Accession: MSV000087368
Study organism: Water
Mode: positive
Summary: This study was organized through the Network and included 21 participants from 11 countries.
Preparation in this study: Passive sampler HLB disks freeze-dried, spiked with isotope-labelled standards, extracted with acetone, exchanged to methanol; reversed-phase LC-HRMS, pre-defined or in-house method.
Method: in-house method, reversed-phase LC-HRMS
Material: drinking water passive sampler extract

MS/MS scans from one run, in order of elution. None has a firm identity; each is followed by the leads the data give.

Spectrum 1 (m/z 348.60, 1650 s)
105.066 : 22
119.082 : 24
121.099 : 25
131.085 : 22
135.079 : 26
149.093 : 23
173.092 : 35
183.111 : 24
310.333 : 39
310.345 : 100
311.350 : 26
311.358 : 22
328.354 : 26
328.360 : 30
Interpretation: Low-mass fragments fit 119.082 C4H11N2O2+, 105.066 C3H9N2O2+. Formula: undetermined. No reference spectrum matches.

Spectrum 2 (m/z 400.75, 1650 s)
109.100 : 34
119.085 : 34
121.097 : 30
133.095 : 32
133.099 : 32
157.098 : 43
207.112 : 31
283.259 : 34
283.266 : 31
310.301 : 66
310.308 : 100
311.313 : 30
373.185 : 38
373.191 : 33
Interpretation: Low-mass fragments fit 121.097 C4H13N2O2+. Formula: undetermined. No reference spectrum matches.

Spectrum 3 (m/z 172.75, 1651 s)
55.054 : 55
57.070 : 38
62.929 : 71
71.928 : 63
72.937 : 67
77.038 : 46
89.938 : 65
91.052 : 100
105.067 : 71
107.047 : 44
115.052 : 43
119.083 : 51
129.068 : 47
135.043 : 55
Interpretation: Formula: undetermined. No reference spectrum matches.

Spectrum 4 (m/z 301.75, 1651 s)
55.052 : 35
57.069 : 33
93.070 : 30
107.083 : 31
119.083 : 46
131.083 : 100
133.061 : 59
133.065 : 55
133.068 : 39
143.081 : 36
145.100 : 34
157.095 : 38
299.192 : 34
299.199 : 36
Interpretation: Low-mass fragments fit 93.070 C7H9+. Formula: undetermined. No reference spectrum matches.

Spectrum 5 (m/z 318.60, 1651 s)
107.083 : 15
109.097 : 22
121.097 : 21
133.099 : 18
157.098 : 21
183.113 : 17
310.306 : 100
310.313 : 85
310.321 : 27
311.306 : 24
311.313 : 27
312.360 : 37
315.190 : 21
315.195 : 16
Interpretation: Formula: undetermined. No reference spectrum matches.

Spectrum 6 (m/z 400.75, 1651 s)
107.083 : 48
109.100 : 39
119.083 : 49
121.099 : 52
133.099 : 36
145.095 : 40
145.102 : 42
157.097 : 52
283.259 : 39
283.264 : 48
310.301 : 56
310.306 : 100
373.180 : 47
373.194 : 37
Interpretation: Formula: undetermined. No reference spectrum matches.

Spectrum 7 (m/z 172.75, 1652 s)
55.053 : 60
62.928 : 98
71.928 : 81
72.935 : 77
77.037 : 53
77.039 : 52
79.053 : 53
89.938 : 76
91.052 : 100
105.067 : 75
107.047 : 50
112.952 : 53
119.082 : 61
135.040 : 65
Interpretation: Formula: undetermined. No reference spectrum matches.

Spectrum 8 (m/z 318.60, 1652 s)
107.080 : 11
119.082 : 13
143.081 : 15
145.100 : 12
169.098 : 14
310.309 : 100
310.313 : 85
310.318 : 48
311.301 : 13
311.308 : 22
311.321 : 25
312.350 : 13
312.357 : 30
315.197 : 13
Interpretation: Formula: undetermined. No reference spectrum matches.

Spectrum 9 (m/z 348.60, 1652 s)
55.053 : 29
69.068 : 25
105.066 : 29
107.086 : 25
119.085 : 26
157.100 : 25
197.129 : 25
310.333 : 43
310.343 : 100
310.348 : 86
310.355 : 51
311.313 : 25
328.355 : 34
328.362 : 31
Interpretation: Low-mass fragments fit 107.086 C8H11+, 105.066 C3H9N2O2+. Formula: undetermined. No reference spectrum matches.

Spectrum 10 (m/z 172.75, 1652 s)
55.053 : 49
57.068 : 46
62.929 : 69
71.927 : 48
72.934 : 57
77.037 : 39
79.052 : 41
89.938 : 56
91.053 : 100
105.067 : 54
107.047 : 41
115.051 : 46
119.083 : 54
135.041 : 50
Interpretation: Formula: undetermined. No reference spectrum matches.

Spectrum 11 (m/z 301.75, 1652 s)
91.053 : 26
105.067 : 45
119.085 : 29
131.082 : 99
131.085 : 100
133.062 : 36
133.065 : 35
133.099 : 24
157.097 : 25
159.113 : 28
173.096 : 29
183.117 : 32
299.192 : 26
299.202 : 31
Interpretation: Formula: undetermined. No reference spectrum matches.

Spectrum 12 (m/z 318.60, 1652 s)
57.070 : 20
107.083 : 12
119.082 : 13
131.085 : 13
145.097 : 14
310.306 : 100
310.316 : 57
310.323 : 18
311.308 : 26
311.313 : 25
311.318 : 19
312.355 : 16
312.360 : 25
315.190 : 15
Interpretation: Low-mass fragments fit 57.070 C4H9+. Formula: undetermined. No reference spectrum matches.

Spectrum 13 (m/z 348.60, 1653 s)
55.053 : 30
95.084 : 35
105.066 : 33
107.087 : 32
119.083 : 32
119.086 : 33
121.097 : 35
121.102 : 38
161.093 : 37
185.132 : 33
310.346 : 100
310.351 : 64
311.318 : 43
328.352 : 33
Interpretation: Low-mass fragments fit 121.097 C4H13N2O2+, 105.066 C3H9N2O2+. Formula: undetermined. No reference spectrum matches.

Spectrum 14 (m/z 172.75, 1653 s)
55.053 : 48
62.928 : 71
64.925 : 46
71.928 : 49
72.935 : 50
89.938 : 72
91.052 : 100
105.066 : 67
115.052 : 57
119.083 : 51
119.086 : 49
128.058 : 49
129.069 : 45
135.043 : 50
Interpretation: Formula: undetermined. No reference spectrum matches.

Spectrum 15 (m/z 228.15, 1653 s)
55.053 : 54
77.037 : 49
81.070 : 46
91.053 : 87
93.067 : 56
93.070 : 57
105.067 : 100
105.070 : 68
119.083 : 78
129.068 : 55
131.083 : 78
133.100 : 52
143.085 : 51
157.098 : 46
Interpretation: Low-mass fragments fit 105.070 C8H9+, 93.070 C7H9+, 81.070 C6H9+. Formula: undetermined. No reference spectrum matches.

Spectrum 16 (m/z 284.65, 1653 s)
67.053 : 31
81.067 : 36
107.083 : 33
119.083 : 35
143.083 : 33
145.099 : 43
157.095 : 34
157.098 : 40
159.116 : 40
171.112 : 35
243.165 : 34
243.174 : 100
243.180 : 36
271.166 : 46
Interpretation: Formula: undetermined. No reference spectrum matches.

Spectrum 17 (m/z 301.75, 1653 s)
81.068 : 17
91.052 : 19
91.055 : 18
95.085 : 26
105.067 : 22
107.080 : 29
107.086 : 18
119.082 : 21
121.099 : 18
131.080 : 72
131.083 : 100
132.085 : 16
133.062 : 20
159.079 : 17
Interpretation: Low-mass fragments fit 91.055 C7H7+. Formula: undetermined. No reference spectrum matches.

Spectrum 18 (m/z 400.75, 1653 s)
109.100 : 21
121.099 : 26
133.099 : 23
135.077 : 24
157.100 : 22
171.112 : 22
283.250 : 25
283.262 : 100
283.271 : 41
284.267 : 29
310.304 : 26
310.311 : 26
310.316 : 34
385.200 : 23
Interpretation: Formula: undetermined. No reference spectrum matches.

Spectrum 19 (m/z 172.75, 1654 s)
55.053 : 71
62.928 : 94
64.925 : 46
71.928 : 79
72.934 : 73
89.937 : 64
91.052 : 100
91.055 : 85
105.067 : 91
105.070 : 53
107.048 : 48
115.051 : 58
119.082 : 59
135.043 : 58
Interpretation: Formula: undetermined. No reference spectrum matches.

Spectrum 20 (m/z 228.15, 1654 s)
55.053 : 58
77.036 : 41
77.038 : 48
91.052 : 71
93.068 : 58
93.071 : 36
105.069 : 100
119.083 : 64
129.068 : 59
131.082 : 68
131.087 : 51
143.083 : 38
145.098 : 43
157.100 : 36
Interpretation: Formula: undetermined. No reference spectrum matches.

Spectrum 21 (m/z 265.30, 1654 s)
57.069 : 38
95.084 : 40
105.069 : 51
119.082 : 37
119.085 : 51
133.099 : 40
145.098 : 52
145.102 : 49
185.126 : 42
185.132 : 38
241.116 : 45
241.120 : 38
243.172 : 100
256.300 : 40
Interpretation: Formula: undetermined. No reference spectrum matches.

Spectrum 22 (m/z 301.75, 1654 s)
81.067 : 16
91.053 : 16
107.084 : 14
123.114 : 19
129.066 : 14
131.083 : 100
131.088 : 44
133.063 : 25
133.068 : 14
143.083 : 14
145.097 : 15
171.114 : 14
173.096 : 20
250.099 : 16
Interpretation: Formula: undetermined. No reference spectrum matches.

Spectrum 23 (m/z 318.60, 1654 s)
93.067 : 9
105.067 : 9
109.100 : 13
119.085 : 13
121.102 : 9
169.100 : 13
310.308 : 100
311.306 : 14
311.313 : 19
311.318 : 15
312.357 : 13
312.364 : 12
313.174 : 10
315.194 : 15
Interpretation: Formula: undetermined. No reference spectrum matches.

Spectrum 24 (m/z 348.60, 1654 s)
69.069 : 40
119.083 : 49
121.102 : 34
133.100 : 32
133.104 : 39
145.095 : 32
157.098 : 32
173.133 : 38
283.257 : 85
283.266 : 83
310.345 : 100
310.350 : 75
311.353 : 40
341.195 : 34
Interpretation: Low-mass fragments fit 121.102 C9H13+. Formula: undetermined. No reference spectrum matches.

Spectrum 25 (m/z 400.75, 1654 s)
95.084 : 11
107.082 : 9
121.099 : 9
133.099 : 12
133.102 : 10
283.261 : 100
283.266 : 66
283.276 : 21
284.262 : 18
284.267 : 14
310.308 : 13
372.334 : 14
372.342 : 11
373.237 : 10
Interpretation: Low-mass fragments fit 107.082 C3H11N2O2+. Formula: undetermined. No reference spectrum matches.

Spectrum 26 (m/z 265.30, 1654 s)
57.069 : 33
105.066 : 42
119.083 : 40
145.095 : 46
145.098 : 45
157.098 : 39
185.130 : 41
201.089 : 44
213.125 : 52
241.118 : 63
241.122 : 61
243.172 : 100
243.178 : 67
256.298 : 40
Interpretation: Formula: undetermined. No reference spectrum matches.

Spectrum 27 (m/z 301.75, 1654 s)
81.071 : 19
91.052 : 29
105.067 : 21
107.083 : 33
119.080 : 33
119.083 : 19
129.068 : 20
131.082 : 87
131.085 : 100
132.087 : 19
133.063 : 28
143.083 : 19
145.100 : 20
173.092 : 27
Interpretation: Formula: undetermined. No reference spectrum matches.

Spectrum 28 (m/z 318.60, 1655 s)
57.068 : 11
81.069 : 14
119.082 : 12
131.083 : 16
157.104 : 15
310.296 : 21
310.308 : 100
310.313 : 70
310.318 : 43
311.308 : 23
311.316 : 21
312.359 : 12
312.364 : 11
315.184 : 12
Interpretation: Low-mass fragments fit 81.069 C6H9+. Formula: undetermined. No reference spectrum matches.

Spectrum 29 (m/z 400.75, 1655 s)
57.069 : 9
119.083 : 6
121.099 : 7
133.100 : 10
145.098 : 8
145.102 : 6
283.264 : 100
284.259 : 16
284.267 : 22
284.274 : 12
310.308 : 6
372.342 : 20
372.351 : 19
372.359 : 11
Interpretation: Formula: undetermined. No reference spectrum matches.
